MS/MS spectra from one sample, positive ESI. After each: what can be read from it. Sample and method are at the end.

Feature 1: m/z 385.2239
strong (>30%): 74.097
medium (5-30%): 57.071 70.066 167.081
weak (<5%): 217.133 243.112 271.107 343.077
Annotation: Fragments with one fitting formula: 167.081 C8H11N2O2+, 74.097 C4H12N+. Tentative formulas, best first: C21H29N4O3+ (score 0.26, explains 44%). RT = 117 s

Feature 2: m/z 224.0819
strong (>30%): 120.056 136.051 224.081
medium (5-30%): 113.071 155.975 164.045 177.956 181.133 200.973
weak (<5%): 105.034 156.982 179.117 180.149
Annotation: Tentative composition C13H10N3O+. RT = 118 s.
Fragment ions: 224.081 C13H10N3O+ (precursor) | 136.051 C6H6N3O+ (C7H4 lost) | 120.056 C6H6N3+

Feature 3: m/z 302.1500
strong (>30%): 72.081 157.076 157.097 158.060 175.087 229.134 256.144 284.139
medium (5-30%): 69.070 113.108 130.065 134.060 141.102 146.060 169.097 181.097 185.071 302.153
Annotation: [M+H]+ of C16H19N3O3; a weak lead is CC(C)C1NC(=O)C2CC3(O)c4ccccc4NC3N2C1=O or something close to it. RT = 119 s.
Possible structures for C16H19N3O3 [M+H]+ (probability): CC(C)C1NC(=O)C2CC3(O)c4ccccc4NC3N2C1=O 60% | not listed 40%
Fragment ions: 302.153 C16H20N3O3+ (precursor) | 284.139 C16H18N3O2+ (H2O lost) | 256.144 C15H18N3O+ (CH2O2 lost) | 229.134 C14H17N2O+ (C2H3NO2 lost) | 185.071 C11H9N2O+ | 181.097 C9H13N2O2+ | 175.087 C10H11N2O+ | 169.097 C8H13N2O2+ | 158.060 C10H8NO+ | 157.097 C7H13N2O2+ | 157.076 C10H9N2+ | 146.060 C9H8NO+ | 141.102 C7H13N2O+ | 134.060 C8H8NO+ | 130.065 C9H8N+ | 113.108 C6H13N2+ | 72.081 C4H10N+ | 69.070 C5H9+

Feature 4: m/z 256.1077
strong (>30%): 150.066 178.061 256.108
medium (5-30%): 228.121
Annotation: C14H14N3O2+; most likely C14H13N3O2 as [M+H]+. No structure assigned. This scan alone may not settle the call. RT = 121 s.
Fragment ions: 256.108 C14H14N3O2+ (precursor) | 178.061 C8H8N3O2+ (C6H6 lost) | 150.066 C7H8N3O+

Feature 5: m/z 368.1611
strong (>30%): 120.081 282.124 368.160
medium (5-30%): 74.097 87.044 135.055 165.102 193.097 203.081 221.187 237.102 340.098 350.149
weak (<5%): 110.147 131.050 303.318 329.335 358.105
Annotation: Fragments with one fitting formula: 165.102 C9H13N2O+, 120.081 C8H10N+, 87.044 C4H7O2+, 74.097 C4H12N+. RT = 122 s

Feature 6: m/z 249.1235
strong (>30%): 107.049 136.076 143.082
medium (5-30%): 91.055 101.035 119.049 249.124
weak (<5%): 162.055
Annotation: [M+H]+ of C13H16N2O3; best candidate, uncertain: 5-[(4-hydroxyphenyl)methyl]-3-propylimidazolidine-2,4-dione, CCCN1C(=O)NC(Cc2ccc(O)cc2)C1=O. RT = 122 s.
Possible structures for C13H16N2O3 [M+H]+ (probability): 5-[(4-hydroxyphenyl)methyl]-3-propylimidazolidine-2,4-dione, CCCN1C(=O)NC(Cc2ccc(O)cc2)C1=O 68% | not listed 32%
Fragment ions: 249.124 C13H17N2O3+ (precursor) | 143.082 C6H11N2O2+ | 136.076 C8H10NO+ | 119.049 C8H7O+ | 107.049 C7H7O+ | 101.035 C3H5N2O2+ | 91.055 C7H7+

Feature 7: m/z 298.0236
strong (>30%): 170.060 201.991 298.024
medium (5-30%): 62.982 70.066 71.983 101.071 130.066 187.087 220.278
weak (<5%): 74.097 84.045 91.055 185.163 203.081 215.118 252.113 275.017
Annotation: Fragments with one fitting formula: 70.066 C4H8N+. RT = 131 s

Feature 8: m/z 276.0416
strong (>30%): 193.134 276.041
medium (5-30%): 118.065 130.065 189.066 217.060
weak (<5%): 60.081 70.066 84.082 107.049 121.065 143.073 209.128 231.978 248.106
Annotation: The ion is C10H11N3NaO3S+. Another ion of the same compound would help confirm this. RT = 132 s

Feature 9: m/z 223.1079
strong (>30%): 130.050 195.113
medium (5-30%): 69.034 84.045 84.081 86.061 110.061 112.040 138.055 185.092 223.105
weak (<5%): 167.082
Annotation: Tentative composition C11H15N2O3+. RT = 133 s.
Fragment ions: 195.113 C10H15N2O2+ (CO lost) | 185.092 C8H13N2O3+ (C3H2 lost) | 167.082 C8H11N2O2+ (C3H4O lost) | 138.055 C7H8NO2+ (C4H7NO lost) | 130.050 C5H8NO3+ (C6H7N lost) | 112.040 C5H6NO2+ | 110.061 C6H8NO+ | 86.061 C4H8NO+ | 84.081 C5H10N+ | 84.045 C4H6NO+ | 69.034 C4H5O+

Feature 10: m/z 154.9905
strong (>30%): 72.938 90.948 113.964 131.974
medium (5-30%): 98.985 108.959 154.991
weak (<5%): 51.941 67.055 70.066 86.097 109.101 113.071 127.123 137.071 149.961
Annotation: Reads as inorganic or metal-containing ion. RT = 133 s

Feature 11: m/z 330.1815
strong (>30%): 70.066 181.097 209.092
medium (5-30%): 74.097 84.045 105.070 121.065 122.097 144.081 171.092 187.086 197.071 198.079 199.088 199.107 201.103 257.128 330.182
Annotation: Tentative composition C18H24N3O3+. Another ion of the same compound would help confirm this. RT = 136 s.
Fragment ions: 330.182 C18H24N3O3+ (precursor) | 257.128 C15H17N2O2+ (C3H7NO lost) | 209.092 C10H13N2O3+ | 201.103 C12H13N2O+ | 199.107 C9H15N2O3+ | 199.088 C12H11N2O+ | 197.071 C12H9N2O+ | 187.086 C11H11N2O+ | 181.097 C9H13N2O2+ | 171.092 C11H11N2+ | 144.081 C10H10N+ | 122.097 C8H12N+ | 121.065 C8H9O+ | 105.070 C8H9+ | 84.045 C4H6NO+ | 74.097 C4H12N+ | 70.066 C4H8N+

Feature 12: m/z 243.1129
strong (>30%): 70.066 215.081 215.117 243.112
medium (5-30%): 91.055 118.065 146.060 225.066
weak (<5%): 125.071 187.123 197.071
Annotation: C14H15N2O2+; most likely C14H14N2O2 as [M+H]+. No structure assigned. RT = 136 s.
Possible structures (probability): O=C1NC(=Cc2ccccc2)C(=O)N2CCCC12 as [M+H]+ 47% | O=C1NC(C(O)c2ccccc2)C(=O)N2CCCC12 as [M+H-H2O]+ 4% | not listed 49%
Fragment ions: 243.112 C14H15N2O2+ (precursor) | 215.117 C13H15N2O+ (CO lost) | 215.081 C12H11N2O2+ (C2H4 lost) | 197.071 C12H9N2O+ (C2H6O lost) | 146.060 C9H8NO+ (C5H7NO lost) | 125.071 C6H9N2O+ | 118.065 C8H8N+ | 91.055 C7H7+ | 70.066 C4H8N+

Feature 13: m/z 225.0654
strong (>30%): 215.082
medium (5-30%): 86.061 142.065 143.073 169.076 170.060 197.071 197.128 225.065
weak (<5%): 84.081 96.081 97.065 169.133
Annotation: Mass differences fit CO to 197.071. Fragments with one fitting formula: 142.065 C10H8N+, 86.061 C4H8NO+. RT = 137 s

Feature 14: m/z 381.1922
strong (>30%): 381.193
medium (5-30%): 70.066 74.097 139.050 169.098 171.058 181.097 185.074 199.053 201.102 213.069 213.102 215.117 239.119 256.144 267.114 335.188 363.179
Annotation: C21H25N4O3+; most likely C21H24N4O3 as [M+H]+. No structure assigned. RT = 143 s.
Fragment ions: 381.193 C21H25N4O3+ (precursor) | 267.114 C16H15N2O2+ | 256.144 C15H18N3O+ | 239.119 C15H15N2O+ | 213.102 C13H13N2O+ | 201.102 C12H13N2O+ | 181.097 C9H13N2O2+ | 169.098 C8H13N2O2+ | 139.050 C6H7N2O2+ | 74.097 C4H12N+ | 70.066 C4H8N+

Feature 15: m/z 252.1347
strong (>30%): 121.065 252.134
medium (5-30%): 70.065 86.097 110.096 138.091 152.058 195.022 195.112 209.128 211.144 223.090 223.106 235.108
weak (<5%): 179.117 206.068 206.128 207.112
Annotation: Tentative composition C12H18N3O3+. RT = 144 s.
Fragment ions: 252.134 C12H18N3O3+ (precursor) | 235.108 C12H15N2O3+ (NH3 lost) | 209.128 C11H17N2O2+ (HNCO lost) | 206.128 C11H16N3O+ (CH2O2 lost) | 206.068 C10H10N2O3+• | 152.058 C7H8N2O2+• | 138.091 C8H12NO+ | 121.065 C8H9O+ | 110.096 C7H12N+ | 86.097 C5H12N+ | 70.065 C4H8N+

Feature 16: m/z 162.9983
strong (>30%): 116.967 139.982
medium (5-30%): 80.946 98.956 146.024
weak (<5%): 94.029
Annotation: Reads as inorganic or metal-containing ion. RT = 149 s

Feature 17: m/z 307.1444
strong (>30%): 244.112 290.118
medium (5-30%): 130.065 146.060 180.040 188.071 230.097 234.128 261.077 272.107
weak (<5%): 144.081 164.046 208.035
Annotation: [M+H]+ of C19H18N2O2, probably O=C(O)C1Cc2c([nH]c3ccccc23)C(Cc2ccccc2)N1. RT = 152 s.
Possible structures for C19H18N2O2 [M+H]+ (probability): O=C(O)C1Cc2c([nH]c3ccccc23)C(Cc2ccccc2)N1 70% | not listed 30%
Fragment ions: 290.118 C19H16NO2+ (NH3 lost) | 272.107 C19H14NO+ (H2O + NH3 lost) | 244.112 C18H14N+ (CH5NO2 lost) | 234.128 C17H16N+ (C2H3NO2 lost) | 230.097 C17H12N+ (C2H7NO2 lost) | 188.071 C11H10NO2+ | 146.060 C9H8NO+ | 144.081 C10H10N+ | 130.065 C9H8N+ indolylmethyl (quinolinium)

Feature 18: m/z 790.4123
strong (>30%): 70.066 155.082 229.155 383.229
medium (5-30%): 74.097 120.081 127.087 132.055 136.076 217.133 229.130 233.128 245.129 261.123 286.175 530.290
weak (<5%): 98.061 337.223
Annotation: [M+H]+ of C41H55N7O9; a weak lead is CCC(C)C(NC(=O)C1CCCN1C(=O)CNC(=O)C1CCCN1C(=O)C(Cc1ccccc1)NC(=O)C1CCCN1C(=O)C(N)Cc1ccc(O)cc1)C(=O)O or something close to it. RT = 154 s.
Possible structures for C41H55N7O9 [M+H]+ (probability): CCC(C)C(NC(=O)C1CCCN1C(=O)CNC(=O)C1CCCN1C(=O)C(Cc1ccccc1)NC(=O)C1CCCN1C(=O)C(N)Cc1ccc(O)cc1)C(=O)O 69% | CC(C)CC(NC(=O)C1CCCN1C(=O)CNC(=O)C1CCCN1C(=O)C(Cc1ccccc1)NC(=O)C1CCCN1C(=O)C(N)Cc1ccc(O)cc1)C(=O)O (in silico) 3% | not listed 28%
Fragment ions: 530.290 C29H36N7O3+ | 337.223 C16H33O7+ | 286.175 C11H22N6O3+• | 245.129 C14H17N2O2+ | 233.128 C11H15N5O+• | 229.155 C11H21N2O3+ | 229.130 C9H17N4O3+ | 217.133 C13H17N2O+ | 155.082 C7H11N2O2+ | 136.076 C8H10NO+ | 127.087 C6H11N2O+ | 120.081 C8H10N+ | 98.061 C5H8NO+ | 74.097 C4H12N+ | 70.066 C4H8N+

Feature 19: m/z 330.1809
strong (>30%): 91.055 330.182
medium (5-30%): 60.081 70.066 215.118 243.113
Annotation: Tentative composition C18H24N3O3+. RT = 158 s.
Fragment ions: 330.182 C18H24N3O3+ (precursor) | 243.113 C14H15N2O2+ (C4H9NO lost) | 215.118 C13H15N2O+ | 91.055 C7H7+ | 70.066 C4H8N+ | 60.081 C3H10N+

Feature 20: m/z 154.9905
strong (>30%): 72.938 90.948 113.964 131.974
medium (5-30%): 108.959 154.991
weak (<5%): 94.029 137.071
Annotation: Reads as inorganic or metal-containing ion. RT = 160 s

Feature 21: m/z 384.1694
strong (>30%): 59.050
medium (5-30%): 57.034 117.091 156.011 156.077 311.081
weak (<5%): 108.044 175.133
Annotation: Fragments with one fitting formula: 156.077 C6H10N3O2+, 117.091 C6H13O2+. RT = 162 s

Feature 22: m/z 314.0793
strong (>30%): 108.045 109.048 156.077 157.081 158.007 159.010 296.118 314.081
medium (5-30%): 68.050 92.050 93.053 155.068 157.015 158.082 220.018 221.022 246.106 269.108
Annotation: Fragments with one fitting formula: 156.077 C6H10N3O2+, 108.045 C6H6NO+, 92.050 C6H6N+. RT = 163 s

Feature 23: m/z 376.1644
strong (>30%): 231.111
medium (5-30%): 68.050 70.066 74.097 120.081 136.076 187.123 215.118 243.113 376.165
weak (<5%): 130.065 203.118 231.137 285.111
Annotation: Tentative composition C20H23N3NaO3+. Another ion of the same compound would help confirm this. RT = 167 s.
Fragment ions: 376.165 C20H23N3NaO3+ (precursor) | 243.113 C14H15N2O2+ | 231.111 C11H16N2NaO2+ | 215.118 C13H15N2O+ | 187.123 C12H15N2+ | 136.076 C8H10NO+ | 120.081 C8H10N+ | 74.097 C4H12N+ | 70.066 C4H8N+ | 68.050 C4H6N+

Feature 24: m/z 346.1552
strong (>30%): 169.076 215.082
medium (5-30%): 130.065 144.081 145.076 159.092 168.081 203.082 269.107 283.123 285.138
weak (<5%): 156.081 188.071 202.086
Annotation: [M+H]+ of C21H19N3O2; best candidate, uncertain: O=C(O)C1Cc2c([nH]c3ccccc23)C(Cc2c[nH]c3ccccc23)N1. RT = 167 s.
Possible structures for C21H19N3O2 [M+H]+ (probability): O=C(O)C1Cc2c([nH]c3ccccc23)C(Cc2c[nH]c3ccccc23)N1 64% | O=C(O)C1Cc2c([nH]c3ccccc23)C(Cc2cc3ccccc3[nH]2)N1 4% | not listed 32%
Fragment ions: 285.138 C20H17N2+ (CH3NO2 lost) | 283.123 C20H15N2+ (CH5NO2 lost) | 269.107 C19H13N2+ (C2H7NO2 lost) | 215.082 C12H11N2O2+ | 203.082 C11H11N2O2+ | 188.071 C11H10NO2+ | 169.076 C11H9N2+ | 168.081 C12H10N+ | 159.092 C10H11N2+ | 156.081 C11H10N+ | 145.076 C9H9N2+ | 144.081 C10H10N+ | 130.065 C9H8N+

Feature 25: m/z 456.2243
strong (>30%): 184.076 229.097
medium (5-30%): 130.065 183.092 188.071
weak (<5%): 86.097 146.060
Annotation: Fragments with one fitting formula: 130.065 C9H8N+. RT = 168 s

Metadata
Organism: Bacillus subtilis
Treatment: sulfadimethoxine
Study: ChemProp2-Xenobiotic Metabolism
Tags: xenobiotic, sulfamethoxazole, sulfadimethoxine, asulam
